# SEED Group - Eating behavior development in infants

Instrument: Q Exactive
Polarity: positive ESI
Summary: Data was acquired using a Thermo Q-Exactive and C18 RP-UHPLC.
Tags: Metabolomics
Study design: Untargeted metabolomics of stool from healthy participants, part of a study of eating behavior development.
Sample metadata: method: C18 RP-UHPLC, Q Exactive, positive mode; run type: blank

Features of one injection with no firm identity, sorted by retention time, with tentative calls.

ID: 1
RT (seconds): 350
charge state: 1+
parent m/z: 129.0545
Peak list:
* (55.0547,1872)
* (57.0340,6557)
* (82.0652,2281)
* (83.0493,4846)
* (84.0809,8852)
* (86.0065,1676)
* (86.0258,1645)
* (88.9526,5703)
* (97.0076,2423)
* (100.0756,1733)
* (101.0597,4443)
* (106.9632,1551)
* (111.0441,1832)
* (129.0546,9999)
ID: Losses from the precursor: H2O to 111.0441, CO to 101.0597, CH2O2 to 83.0493, C2H2O3 to 55.0547. Low-mass fragments fit 111.0441 C6H7O2+, 101.0597 C5H9O2+, 83.0493 C5H7O+, 57.0340 C3H5O+, 55.0547 C4H7+.

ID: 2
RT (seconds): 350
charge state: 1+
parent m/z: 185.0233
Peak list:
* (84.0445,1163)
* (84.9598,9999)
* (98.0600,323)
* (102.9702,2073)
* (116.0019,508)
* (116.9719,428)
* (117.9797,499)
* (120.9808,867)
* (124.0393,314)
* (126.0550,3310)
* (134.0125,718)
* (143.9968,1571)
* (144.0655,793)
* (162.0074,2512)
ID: Reads as calcium adduct ion (CaC5H9N2O3+). Confidence 0.68.

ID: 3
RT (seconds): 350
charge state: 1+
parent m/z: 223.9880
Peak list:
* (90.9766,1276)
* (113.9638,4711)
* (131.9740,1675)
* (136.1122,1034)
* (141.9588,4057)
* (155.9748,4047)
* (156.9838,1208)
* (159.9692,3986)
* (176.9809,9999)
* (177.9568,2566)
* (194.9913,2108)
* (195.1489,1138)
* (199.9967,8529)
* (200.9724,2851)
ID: Reads as inorganic or metal-containing ion. Confidence 0.80.

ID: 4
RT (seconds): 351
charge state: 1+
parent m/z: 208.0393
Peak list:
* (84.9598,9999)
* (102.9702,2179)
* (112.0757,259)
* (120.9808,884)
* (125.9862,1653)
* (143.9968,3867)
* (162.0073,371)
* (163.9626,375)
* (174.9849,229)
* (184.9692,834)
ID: Reads as calcium adduct ion (CaC7H10N3O2+). Confidence 0.80.

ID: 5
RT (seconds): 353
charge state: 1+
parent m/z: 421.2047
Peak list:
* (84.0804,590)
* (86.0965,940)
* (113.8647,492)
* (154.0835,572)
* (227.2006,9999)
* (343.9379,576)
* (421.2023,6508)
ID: Ion C17H34NaO10+, likely [M+Na]+ of C17H34O10; structure open. Likely class: Carboxylic acids and derivatives. This ion alone may not settle the call. Confidence 0.79.
Peak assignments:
227.2006 C14H27O2+
421.2023 C17H34NaO10+ (precursor)

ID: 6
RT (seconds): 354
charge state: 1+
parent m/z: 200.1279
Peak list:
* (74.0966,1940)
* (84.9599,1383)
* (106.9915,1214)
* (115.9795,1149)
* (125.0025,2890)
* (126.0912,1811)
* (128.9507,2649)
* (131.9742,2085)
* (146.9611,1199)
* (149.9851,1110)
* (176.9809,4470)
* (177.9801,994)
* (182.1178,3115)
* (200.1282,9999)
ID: Best ion formula, uncertain: C10H18NO3+.

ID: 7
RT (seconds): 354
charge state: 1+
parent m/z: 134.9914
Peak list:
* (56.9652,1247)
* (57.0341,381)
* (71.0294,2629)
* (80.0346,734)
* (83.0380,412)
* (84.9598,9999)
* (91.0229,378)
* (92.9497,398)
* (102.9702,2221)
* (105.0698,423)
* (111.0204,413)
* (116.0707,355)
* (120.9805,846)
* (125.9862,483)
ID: Reads as inorganic or metal-containing ion. A better scan would help confirm this. Confidence 0.78.

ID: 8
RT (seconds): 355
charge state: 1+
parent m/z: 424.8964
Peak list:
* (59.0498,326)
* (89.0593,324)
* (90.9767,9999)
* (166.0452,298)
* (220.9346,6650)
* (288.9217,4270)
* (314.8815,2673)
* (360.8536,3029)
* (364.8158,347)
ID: Reads as inorganic or metal-containing ion. A better scan would help confirm this. Confidence 0.78.

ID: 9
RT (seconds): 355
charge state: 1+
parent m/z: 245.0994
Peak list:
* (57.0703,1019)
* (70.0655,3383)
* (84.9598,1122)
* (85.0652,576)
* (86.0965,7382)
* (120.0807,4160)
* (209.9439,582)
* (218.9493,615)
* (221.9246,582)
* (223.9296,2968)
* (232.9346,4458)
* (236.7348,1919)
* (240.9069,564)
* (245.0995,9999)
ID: Low-mass fragments fit 120.0807 C8H10N+, 86.0965 C5H12N+, 85.0652 C5H9O+, 70.0655 C4H8N+, 57.0703 C4H9+.

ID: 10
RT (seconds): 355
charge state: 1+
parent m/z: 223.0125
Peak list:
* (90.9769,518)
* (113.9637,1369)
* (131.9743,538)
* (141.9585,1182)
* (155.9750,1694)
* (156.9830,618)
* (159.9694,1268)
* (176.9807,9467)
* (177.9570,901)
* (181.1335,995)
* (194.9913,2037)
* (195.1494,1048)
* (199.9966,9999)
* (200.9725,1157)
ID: Reads as metal adduct ion. Confidence 0.56.

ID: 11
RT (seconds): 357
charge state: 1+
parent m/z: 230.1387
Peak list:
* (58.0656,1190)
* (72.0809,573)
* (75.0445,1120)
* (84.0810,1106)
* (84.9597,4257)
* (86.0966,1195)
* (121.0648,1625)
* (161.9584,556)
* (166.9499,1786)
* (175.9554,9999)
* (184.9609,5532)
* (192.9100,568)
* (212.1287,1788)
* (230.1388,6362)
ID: Best ion formula, uncertain: C12H16N5+. A better scan would help confirm this. Much of the strong signal is not assigned to this ion.

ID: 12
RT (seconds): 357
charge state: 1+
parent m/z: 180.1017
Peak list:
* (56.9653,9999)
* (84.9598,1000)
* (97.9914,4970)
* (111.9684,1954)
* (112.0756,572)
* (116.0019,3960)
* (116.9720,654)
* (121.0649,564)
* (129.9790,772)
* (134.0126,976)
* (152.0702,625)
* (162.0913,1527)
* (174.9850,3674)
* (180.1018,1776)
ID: Ion C10H14NO2+, likely [M+H]+ of C10H13NO2; structure open. Much of the strong signal is not assigned to this ion.

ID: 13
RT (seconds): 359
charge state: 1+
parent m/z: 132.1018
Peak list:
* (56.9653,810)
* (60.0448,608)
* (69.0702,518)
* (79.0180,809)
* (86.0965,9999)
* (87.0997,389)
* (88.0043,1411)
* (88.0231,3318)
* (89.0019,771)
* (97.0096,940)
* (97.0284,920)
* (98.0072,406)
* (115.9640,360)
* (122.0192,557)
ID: [M+H]+ of C6H13NO2; a weak lead is Leucine, CC(C)CC(N)C(=O)O or something close to it. Likely class: Carboxylic acids and derivatives. Confidence 0.50.
Peak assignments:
60.0448 C2H6NO+ loss of C4H8O
69.0702 C5H9+ loss of CH5NO2
86.0965 C5H12N+ loss of CH2O2
Chance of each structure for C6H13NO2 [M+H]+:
Leucine, CC(C)CC(N)C(=O)O (0.50)
Isoleucine, CCC(C)C(N)C(=O)O (0.08)
Norleucine, CCCCC(N)C(=O)O (0.03)
not listed (0.39)

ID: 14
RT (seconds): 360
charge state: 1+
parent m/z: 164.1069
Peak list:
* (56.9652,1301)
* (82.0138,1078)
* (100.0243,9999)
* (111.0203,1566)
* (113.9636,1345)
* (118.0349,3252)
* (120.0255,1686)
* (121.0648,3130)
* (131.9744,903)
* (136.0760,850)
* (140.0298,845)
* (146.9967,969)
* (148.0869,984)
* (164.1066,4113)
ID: Best ion formula, uncertain: C10H14NO+. A better scan would help confirm this. Much of the strong signal is not assigned to this ion.

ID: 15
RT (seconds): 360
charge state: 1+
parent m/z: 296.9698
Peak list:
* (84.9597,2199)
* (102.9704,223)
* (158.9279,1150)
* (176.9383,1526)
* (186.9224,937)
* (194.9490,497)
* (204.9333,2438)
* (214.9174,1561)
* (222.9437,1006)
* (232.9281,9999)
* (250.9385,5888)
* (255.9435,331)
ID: Reads as inorganic or metal-containing ion. Confidence 0.80.

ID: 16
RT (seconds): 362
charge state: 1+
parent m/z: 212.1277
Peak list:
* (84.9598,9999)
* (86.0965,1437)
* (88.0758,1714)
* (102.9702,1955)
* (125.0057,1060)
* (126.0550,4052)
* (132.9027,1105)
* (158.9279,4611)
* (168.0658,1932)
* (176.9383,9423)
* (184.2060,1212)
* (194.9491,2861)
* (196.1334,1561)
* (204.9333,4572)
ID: Best ion formula, uncertain: C11H18NO3+. A better scan would help confirm this. Much of the strong signal is not assigned to this ion.

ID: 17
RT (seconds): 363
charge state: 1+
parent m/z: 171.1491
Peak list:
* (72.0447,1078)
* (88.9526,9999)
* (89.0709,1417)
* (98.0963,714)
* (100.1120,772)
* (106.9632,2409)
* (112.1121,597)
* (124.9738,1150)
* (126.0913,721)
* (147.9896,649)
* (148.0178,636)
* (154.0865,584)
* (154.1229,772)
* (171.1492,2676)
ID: Best ion formula, uncertain: C9H19N2O+. Much of the strong signal is not assigned to this ion.

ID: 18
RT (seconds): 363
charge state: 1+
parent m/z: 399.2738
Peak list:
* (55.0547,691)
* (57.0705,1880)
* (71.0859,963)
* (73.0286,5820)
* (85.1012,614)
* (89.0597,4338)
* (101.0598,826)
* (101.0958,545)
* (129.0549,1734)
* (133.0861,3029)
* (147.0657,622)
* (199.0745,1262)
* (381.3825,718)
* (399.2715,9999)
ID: Formula candidates: C22H39O6+, score 0.88. Top candidate: [M+H]+ of C22H38O6. Under C22H39O6+: fragments: 199.0745 C13H11O2+, 147.0657 C6H11O4+, 129.0549 C6H9O3+, 101.0958 C6H13O+, 101.0598 C5H9O2+, 85.1012 C6H13+, 73.0286 C3H5O2+, 71.0859 C5H11+, 57.0705 C4H9+, 55.0547 C4H7+.

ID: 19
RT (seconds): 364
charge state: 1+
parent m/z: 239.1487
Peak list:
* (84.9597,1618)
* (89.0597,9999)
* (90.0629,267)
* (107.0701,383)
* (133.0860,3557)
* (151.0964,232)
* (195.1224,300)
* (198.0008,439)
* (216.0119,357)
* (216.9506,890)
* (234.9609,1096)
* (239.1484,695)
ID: Likely pentaethylene glycol, OCCOCCOCCOCCOCCO (C10H22O6, [M+H]+). Likely class: Organooxygen compounds. Confidence 0.87.
Peak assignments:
89.0597 C4H9O2+ from *CCOCCO
133.0860 C6H13O3+ from *CCOCCOCCO
239.1484 C10H23O6+ (precursor)
Chance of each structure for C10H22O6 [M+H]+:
pentaethylene glycol, OCCOCCOCCOCCOCCO (0.87)
not listed (0.13)

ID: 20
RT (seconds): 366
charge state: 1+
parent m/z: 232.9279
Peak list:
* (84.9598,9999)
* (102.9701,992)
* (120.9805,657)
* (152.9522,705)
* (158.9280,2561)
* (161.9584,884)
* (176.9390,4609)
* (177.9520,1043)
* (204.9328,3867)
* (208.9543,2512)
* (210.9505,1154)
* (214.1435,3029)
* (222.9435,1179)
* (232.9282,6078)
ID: Reads as inorganic or metal-containing ion. Confidence 0.80.

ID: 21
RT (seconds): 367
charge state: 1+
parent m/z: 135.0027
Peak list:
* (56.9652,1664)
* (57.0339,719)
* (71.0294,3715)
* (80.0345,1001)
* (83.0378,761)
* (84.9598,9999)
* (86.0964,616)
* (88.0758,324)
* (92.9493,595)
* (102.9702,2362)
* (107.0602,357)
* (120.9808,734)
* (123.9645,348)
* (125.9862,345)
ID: Reads as inorganic or metal-containing ion. A better scan would help confirm this. Confidence 0.78.

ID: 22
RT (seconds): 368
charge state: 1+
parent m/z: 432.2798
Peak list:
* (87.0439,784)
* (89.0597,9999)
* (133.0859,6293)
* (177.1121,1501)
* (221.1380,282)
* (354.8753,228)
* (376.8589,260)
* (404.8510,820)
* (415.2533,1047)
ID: Likely Nonaethylene glycol, OCCOCCOCCOCCOCCOCCOCCOCCOCCO (C18H38O10, [M+NH4]+). Confidence 0.88.
Peak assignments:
87.0439 C4H7O2+
89.0597 C4H9O2+ from *CCOCCO
133.0859 C6H13O3+ from *CCOCCOCCO
177.1121 C8H17O4+ from *CCOCCOCCOCCO
415.2533 C18H39O10+ loss of NH3
Chance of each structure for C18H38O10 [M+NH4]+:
Nonaethylene glycol, OCCOCCOCCOCCOCCOCCOCCOCCOCCO (0.88)
not listed (0.12)

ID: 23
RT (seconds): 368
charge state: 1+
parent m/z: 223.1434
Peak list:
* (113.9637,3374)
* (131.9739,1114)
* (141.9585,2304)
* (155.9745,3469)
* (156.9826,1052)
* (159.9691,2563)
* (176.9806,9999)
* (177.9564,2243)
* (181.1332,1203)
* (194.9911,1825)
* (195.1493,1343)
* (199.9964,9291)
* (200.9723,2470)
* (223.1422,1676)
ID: Losses from the precursor: CO to 195.1493, C2H2O to 181.1332.

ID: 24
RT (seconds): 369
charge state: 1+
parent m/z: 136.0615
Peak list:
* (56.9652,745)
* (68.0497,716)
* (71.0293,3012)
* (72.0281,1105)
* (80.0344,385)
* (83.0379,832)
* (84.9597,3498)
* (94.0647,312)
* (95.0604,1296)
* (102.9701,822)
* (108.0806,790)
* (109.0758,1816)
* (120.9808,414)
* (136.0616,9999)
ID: Best ion formula, uncertain: C5H6N5+. The call may need more than this one scan.

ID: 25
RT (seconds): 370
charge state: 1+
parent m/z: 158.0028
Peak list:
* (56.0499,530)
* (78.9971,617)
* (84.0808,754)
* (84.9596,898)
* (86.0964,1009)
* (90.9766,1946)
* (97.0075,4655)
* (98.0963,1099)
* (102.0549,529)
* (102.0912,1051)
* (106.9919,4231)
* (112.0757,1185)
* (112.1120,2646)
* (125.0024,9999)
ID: Unassigned.

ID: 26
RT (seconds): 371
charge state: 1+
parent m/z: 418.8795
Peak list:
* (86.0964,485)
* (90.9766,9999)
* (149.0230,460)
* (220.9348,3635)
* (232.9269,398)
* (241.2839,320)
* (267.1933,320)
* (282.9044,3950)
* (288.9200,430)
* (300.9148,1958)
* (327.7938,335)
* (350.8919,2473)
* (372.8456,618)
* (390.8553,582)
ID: Reads as inorganic or metal-containing ion. Confidence 0.80.

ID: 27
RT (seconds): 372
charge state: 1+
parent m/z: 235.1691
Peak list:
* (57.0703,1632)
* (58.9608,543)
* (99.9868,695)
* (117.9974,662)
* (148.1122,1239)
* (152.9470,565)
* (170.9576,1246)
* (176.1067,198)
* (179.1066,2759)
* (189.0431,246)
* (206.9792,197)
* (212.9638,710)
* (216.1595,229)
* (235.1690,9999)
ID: Ion formula C15H23O2+; adduct and structure open.

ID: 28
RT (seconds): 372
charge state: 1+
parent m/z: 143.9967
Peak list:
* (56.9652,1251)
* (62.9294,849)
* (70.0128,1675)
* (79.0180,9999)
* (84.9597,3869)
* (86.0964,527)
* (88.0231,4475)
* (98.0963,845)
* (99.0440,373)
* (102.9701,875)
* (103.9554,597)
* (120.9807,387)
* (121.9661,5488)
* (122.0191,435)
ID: Reads as inorganic or metal-containing ion. A better scan would help confirm this. Confidence 0.78.

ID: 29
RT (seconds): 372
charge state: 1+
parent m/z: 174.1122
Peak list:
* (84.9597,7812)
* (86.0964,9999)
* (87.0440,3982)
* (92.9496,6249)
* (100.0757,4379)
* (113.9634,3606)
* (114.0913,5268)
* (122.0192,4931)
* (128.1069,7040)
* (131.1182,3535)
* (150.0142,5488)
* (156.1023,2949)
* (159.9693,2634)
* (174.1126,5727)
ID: Ion C8H16NO3+, likely [M+H]+ of C8H15NO3; structure open.
